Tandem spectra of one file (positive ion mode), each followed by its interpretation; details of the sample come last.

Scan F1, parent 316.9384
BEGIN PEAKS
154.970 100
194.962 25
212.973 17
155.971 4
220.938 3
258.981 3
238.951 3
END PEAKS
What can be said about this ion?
Likely inorganic or metal-containing ion. Retention time: 18 s.

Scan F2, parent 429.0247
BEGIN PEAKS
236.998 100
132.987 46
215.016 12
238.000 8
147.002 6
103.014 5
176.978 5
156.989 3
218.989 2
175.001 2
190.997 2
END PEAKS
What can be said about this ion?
Ranked ion formulas (unconfirmed): C10H18N2NaO11S2+ 0.17. Retention time: 21 s.

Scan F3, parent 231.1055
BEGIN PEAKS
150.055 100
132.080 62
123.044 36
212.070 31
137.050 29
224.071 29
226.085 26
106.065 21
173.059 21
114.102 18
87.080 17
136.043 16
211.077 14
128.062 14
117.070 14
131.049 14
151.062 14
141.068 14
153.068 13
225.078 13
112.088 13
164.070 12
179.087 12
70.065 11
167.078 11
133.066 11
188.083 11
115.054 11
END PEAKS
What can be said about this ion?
No annotation. Retention time: 27 s.

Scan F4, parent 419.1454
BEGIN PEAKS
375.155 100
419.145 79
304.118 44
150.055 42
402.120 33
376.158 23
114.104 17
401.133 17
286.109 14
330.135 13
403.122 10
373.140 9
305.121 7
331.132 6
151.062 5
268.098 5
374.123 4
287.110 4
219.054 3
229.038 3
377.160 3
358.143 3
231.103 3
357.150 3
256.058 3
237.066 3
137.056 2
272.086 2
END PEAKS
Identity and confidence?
Losses from the precursor: NH3 to 402.120, CO2 to 375.155. Fragments with one fitting formula: 151.062 C6H7N4O+. Retention time: 29 s.

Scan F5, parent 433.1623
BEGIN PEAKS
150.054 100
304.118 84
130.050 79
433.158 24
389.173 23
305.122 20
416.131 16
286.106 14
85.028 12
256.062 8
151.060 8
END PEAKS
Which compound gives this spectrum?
Losses from the precursor: CO2 to 389.173. Fragments with one fitting formula: 130.050 C5H8NO3+, 85.028 C4H5O2+. Retention time: 35 s.

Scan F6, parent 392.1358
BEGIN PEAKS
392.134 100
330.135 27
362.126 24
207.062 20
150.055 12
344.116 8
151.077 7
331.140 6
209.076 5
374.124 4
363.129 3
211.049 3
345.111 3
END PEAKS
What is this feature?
C14H27NNaO8S+; most likely C14H27NO8S as [M+Na]+. No structure assigned. Another ion of the same compound would help confirm this. Retention time: 35 s.
Assigned peaks: 150.055 C8H8NO2+ | 330.135 C13H25NNaO5S+ (loss of CH2O3) | 344.116 C13H23NNaO6S+ (loss of CH4O2) | 362.126 C13H25NNaO7S+ (loss of CH2O) | 374.124 C14H25NNaO7S+ (loss of H2O) | 392.134 C14H27NNaO8S+ precursor

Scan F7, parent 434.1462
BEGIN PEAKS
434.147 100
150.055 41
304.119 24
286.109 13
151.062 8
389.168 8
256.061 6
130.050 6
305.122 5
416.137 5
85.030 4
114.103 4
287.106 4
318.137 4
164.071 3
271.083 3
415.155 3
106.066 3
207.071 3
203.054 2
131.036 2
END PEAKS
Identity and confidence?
Fragments with one fitting formula: 151.062 C6H7N4O+, 130.050 C5H8NO3+, 114.103 C5H12N3+. Ranked ion formulas (unconfirmed): C22H20N5O5+ 0.42. Retention time: 39 s.

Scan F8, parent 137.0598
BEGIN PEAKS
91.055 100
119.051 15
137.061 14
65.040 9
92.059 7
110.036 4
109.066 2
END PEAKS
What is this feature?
C8H9O2+; most likely C8H8O2 as [M+H]+. No structure assigned. Retention time: 42 s.
Candidates for C8H8O2 [M+H]+, with the chance of each: 3,4-Dihydroxystyrene, C=Cc1ccc(O)c(O)c1 16% | 2-hydroxy-3-methylcyclohepta-2,4,6-trien-1-one, Cc1ccccc(=O)c1O 4% | 2'-Hydroxyacetophenone, CC(=O)c1ccccc1O 3% | Phenylacetic acid, O=C(O)Cc1ccccc1 3% | something else 74%
Assigned peaks: 91.055 C7H7+ (loss of CH2O2) | 137.061 C8H9O2+ precursor

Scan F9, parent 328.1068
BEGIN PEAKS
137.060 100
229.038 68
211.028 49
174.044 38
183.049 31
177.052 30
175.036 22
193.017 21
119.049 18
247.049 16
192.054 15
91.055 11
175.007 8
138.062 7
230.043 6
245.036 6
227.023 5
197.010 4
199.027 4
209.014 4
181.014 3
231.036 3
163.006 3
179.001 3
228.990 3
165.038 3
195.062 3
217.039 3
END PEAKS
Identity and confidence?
Fragments with one fitting formula: 137.060 C8H9O2+, 91.055 C7H7+. Retention time: 43 s.

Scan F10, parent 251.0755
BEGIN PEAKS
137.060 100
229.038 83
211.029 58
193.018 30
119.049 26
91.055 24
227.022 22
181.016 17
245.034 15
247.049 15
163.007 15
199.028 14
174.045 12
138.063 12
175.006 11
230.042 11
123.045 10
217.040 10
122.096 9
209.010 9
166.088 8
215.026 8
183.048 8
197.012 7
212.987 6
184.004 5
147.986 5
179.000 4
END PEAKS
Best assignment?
Fragments with one fitting formula: 91.055 C7H7+. Often a marker: 91.055 (benzyl or tropylium); isomers are possible. Retention time: 44 s.

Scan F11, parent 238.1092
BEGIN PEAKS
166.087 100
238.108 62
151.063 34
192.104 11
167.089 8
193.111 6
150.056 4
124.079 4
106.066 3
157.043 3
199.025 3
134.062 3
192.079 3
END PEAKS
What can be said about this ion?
Losses from the precursor: CH2O2 to 192.104. Fragments with one fitting formula: 166.087 C9H12NO2+. Retention time: 48 s.

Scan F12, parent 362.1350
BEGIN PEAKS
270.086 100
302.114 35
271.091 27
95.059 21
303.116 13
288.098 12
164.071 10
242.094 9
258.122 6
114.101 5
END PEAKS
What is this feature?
C17H20N3O6+; most likely C17H19N3O6 as [M+H]+. No structure assigned. Retention time: 63 s.
Candidates for C17H19N3O6 [M+H]+, with the chance of each: CON=C(C)c1cccc(Oc2nc(OC)cc(OC)n2)c1C(=O)OC 18% | COC(=O)CC1(C(=O)OC)NC(c2cccnc2)C2C(=O)N(C)C(=O)C21 3% | something else 79%
Assigned peaks: 164.071 C9H10NO2+ (loss of C8H10N2O4) | 242.094 C13H12N3O2+ (loss of C4H8O4) | 270.086 C11H14N2O6+• | 288.098 C14H14N3O4+ (loss of C3H6O2) | 302.114 C15H16N3O4+ (loss of C2H4O2)

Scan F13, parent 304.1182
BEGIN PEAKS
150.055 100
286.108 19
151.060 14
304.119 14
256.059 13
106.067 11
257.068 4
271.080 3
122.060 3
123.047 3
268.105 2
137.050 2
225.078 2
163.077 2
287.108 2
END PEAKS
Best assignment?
Best ion formula, uncertain: C16H18NO5+. Retention time: 69 s.
Assigned peaks: 150.055 C8H8NO2+ (loss of C8H10O3) | 286.108 C16H16NO4+ (loss of H2O) | 304.119 C16H18NO5+ precursor

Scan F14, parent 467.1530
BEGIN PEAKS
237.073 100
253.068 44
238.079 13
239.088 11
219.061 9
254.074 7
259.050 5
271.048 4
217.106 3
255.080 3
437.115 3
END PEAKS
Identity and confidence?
Unknown. Retention time: 74 s.

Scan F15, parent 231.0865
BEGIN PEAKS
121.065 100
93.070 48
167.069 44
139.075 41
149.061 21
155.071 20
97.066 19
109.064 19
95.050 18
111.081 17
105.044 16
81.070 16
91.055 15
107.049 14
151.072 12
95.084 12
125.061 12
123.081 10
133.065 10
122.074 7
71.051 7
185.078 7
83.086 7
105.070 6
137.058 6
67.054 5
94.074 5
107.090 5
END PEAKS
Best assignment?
C10H15O6+; most likely C10H14O6 as [M+H]+. No structure assigned. Retention time: 75 s.
Assigned peaks: 67.054 C5H7+ (loss of C5H8O6) | 81.070 C6H9+ (loss of C4H6O6) | 83.086 C6H11+ (loss of C4H4O6) | 91.055 C7H7+ (loss of C3H8O6) | 93.070 C7H9+ (loss of C3H6O6) | 95.050 C6H7O+ (loss of C4H8O5) | 97.066 C6H9O+ (loss of C4H6O5) | 105.070 C8H9+ (loss of C2H6O6) | 107.049 C7H7O+ (loss of C3H8O5) | 109.064 C7H9O+ (loss of C3H6O5) | 111.081 C7H11O+ (loss of C3H4O5) | 121.065 C8H9O+ (loss of C2H6O5) | 123.081 C8H11O+ (loss of C2H4O5) | 125.061 C7H9O2+ (loss of C3H6O4) | 133.065 C9H9O+ (loss of CH6O5) | 139.075 C8H11O2+ (loss of C2H4O4) | 155.071 C8H11O3+ (loss of C2H4O3)

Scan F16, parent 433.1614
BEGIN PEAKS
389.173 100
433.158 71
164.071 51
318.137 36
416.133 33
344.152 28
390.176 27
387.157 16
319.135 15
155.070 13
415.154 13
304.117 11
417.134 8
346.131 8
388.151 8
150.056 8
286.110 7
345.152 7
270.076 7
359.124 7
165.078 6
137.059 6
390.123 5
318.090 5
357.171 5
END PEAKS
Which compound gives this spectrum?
Losses from the precursor: CO2 to 389.173, CH2O2 to 387.157. Fragments with one fitting formula: 155.070 C8H11O3+. Retention time: 78 s.

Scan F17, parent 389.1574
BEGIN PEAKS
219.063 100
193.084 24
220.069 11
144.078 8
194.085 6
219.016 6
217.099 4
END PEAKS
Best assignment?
Best ion formula, uncertain: C19H26NaO7+. Retention time: 95 s.
Assigned peaks: 193.084 C9H14NaO3+ (loss of C10H12O4) | 219.063 C10H12NaO4+ (loss of C9H14O3)

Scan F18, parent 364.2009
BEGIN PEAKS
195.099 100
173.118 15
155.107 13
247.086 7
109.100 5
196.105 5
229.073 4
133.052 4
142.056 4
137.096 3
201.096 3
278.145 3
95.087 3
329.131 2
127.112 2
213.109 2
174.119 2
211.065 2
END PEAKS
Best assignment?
Fragments with one fitting formula: 173.118 C9H17O3+, 155.107 C9H15O2+. Retention time: 153 s.

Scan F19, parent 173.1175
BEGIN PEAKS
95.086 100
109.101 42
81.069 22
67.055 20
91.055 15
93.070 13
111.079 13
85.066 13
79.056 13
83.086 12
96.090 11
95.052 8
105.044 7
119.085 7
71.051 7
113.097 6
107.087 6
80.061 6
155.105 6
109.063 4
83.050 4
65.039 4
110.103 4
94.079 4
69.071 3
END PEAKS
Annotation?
C9H17O3+; most likely C9H16O3 as [M+H]+. No structure assigned. Retention time: 154 s.
Assigned peaks: 67.055 C5H7+ (loss of C4H10O3) | 81.069 C6H9+ (loss of C3H8O3) | 83.050 C5H7O+ (loss of C4H10O2) | 83.086 C6H11+ (loss of C3H6O3) | 85.066 C5H9O+ (loss of C4H8O2) | 91.055 C7H7+ (loss of C2H10O3) | 93.070 C7H9+ (loss of C2H8O3) | 95.086 C7H11+ (loss of C2H6O3) | 109.101 C8H13+ (loss of CH2O2 + H2O) | 119.085 C9H11+ (loss of 3 H2O)

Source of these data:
Source given for the study: food metagenome
Mass spectrometer: maXis
Study design: Global FoodOmics survey of thousands of food and beverage samples, ethanol-extracted and profiled by untargeted LC-MS/MS. It includes a cider fermentation time series of apple juice and skin sampled over fermentation days across orchards and apple varieties.
This injection: extract: ethanol-water; material: food; method: C18 reverse phase, positive ESI, maXis Impact HD
Dataset: GFOP - Food - Plate1-26;28
Tags: Food, Global FoodOmics, GFOP, Beverage
